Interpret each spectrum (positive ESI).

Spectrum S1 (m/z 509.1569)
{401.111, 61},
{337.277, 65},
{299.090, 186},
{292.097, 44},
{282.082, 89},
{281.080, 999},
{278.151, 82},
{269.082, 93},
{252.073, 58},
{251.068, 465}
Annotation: Likely formula C29H26O7 ([M+Na]+, ion C29H26NaO7+). A better scan would help confirm this. Estimated probability 0.86. RT 436 s.
Peak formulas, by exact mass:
299.090 C15H16NaO5+
281.080 C17H13O4+
269.082 C16H13O4+
251.068 C14H12NaO3+

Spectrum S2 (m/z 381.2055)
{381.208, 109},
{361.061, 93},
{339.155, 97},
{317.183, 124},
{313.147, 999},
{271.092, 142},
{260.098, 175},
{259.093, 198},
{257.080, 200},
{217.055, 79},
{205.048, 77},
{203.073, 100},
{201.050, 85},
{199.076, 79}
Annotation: No annotation. RT 450 s.

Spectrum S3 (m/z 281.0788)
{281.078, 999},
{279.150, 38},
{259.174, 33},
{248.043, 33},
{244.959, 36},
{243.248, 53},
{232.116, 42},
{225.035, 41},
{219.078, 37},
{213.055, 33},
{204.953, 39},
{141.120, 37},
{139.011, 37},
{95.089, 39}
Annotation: Tentative composition C15H14NaO4+. A better scan would help confirm this. RT 448 s.

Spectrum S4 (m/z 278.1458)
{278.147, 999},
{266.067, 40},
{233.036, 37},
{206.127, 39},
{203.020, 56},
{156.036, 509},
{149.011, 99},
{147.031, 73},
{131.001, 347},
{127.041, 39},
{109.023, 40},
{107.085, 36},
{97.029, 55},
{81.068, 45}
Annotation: No annotation. RT 438 s.

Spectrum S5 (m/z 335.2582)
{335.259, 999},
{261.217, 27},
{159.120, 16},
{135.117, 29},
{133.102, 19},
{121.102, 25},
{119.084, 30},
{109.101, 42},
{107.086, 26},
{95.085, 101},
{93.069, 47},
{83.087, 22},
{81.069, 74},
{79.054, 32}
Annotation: Ion formula C21H35O3+; adduct and structure open. A better scan would help confirm this. Estimated probability 0.97. RT 447 s.
Chance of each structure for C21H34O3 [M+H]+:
CC(=O)OOC1CCC2(C)C(CCC3C4CCCC4(C)CCC32)C1, p=0.09
CC12CCC3C(CCC4CCCCC43CO)C1CCC2C(=O)CO, p=0.05
CC(=O)OC1C(O)CC2C3CCC4CCCCC4(C)C3CCC21C, p=0.04
none of these, p=0.82
Peak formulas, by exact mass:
335.259 C21H35O3+ precursor
135.117 C10H15+
133.102 C10H13+
121.102 C9H13+
109.101 C8H13+
107.086 C8H11+
95.085 C7H11+
93.069 C7H9+
79.054 C6H7+

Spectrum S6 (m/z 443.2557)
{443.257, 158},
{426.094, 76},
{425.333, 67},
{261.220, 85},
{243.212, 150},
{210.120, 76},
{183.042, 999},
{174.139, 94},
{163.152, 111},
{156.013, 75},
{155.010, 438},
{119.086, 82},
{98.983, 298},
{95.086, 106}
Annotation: Tentative composition C23H40O6P+. Another ion of the same compound would help confirm this. Estimated probability 0.58. RT 448 s.
Peak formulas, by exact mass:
443.257 C23H40O6P+ precursor
183.042 C5H12O5P+
155.010 C3H8O5P+
119.086 C9H11+
98.983 H4O4P+
95.086 C7H11+

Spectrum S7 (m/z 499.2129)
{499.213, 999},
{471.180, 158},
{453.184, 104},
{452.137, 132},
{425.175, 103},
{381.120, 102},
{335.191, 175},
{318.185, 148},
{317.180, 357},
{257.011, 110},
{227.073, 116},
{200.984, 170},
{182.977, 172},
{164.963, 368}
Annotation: Tentative composition C23H37N2O6P2+. A better scan would help confirm this. RT 449 s.

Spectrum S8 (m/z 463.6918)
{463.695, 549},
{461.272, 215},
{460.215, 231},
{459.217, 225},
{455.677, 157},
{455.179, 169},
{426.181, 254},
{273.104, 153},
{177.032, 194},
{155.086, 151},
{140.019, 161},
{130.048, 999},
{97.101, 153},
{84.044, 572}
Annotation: Fragments with one fitting formula: 155.086 C12H11+, 97.101 C7H13+, 84.044 C4H6NO+. RT 442 s.

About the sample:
Source: Citrus sinensis
Instrument: maXis 4G
Study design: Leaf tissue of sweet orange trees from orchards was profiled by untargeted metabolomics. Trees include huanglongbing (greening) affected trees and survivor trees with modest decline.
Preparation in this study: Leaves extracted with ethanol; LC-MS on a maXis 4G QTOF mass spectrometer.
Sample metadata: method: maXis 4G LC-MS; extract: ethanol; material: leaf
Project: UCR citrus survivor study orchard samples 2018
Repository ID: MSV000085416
